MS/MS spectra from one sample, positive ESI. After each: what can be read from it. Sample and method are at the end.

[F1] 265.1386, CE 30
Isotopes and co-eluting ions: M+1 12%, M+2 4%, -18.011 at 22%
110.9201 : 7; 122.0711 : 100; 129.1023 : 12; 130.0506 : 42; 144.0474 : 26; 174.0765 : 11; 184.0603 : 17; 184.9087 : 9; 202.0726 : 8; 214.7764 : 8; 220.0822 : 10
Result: Ion formula probably C10H21N2O6+. Another ion of the same compound would help confirm this. Some main peaks are unassigned, so the spectrum may be mixed. Eluted at 153 s.

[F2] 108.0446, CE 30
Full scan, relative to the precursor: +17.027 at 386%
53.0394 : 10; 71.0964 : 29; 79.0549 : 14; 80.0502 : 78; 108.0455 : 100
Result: Assigned ions: 80.0502 C5H6N+, 53.0394 C4H5+. Ion formula probably C6H6NO+. (p = 0.54). Eluted at 151 s.
Chance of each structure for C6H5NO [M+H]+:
30% Pyridine-3-carbaldehyde, O=Cc1cccnc1
70% not listed

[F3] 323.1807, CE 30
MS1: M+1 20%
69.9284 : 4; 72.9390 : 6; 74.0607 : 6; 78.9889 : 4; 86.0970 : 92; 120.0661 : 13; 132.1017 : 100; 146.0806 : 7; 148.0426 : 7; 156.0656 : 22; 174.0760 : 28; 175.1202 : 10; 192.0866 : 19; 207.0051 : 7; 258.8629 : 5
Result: By mass alone: 120.0661 C4H10NO3+, 86.0970 C5H12N+, 74.0607 C3H8NO+. Commonly read as 86.0970 (leucine or isoleucine immonium), though other structures fit. Eluted at 156 s.

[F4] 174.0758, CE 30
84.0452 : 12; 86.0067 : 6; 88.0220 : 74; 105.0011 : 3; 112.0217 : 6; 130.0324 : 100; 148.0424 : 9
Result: Ion formula probably C7H12NO4+. Some main peaks are unassigned, so the spectrum may be mixed. Eluted at 153 s.

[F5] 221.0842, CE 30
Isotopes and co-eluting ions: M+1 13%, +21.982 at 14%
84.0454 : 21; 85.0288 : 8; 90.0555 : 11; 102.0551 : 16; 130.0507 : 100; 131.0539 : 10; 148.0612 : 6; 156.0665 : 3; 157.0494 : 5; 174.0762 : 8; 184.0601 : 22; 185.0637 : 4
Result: Ion C8H14NO6+, likely [M+H]+ of C8H13NO6; structure open. What was isolated is the M+1 isotope of that ion. (p = 0.93). Eluted at 153 s.

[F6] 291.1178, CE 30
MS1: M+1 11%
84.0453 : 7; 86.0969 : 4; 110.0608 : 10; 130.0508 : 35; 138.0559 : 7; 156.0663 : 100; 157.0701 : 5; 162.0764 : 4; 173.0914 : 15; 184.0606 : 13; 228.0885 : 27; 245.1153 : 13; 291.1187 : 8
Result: Fragments: 156.0663 C7H10NO3+, 130.0508 C5H8NO3+. Ion C11H19N2O7+, likely [M+H]+ of C11H18N2O7; structure open. Likely class: Carboxylic acids and derivatives. (p = 0.76). Eluted at 155 s.

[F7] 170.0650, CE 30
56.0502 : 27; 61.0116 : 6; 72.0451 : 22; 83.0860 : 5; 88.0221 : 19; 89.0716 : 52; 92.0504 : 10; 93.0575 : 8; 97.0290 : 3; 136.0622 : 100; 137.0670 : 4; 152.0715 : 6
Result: By mass alone: 83.0860 C6H11+, 72.0451 C3H6NO+. Eluted at 142 s.

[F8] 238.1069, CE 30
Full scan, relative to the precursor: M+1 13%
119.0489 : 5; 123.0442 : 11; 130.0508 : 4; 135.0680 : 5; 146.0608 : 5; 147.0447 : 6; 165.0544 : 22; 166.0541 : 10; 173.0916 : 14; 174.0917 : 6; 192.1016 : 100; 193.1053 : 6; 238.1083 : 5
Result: Peaks explained: 192.1016 C11H14NO2+, 165.0544 C9H9O3+. Likely 3-(4-hydroxyphenyl)-2-(2-oxopropylamino)propanoic acid, CC(=O)CNC(Cc1ccc(O)cc1)C(=O)O (C12H15NO4, [M+H]+). (p = 0.74). Eluted at 152 s.
Chance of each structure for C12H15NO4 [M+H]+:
74% 3-(4-hydroxyphenyl)-2-(2-oxopropylamino)propanoic acid, CC(=O)CNC(Cc1ccc(O)cc1)C(=O)O
26% not listed

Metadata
Organism: Homo sapiens
Mass spectrometer: Agilent 6545 QTOF
Extract: 80% methanol
Genotype: control (empty vector)
Strain: MDA-MB-231
Material: breast cancer cells
Sample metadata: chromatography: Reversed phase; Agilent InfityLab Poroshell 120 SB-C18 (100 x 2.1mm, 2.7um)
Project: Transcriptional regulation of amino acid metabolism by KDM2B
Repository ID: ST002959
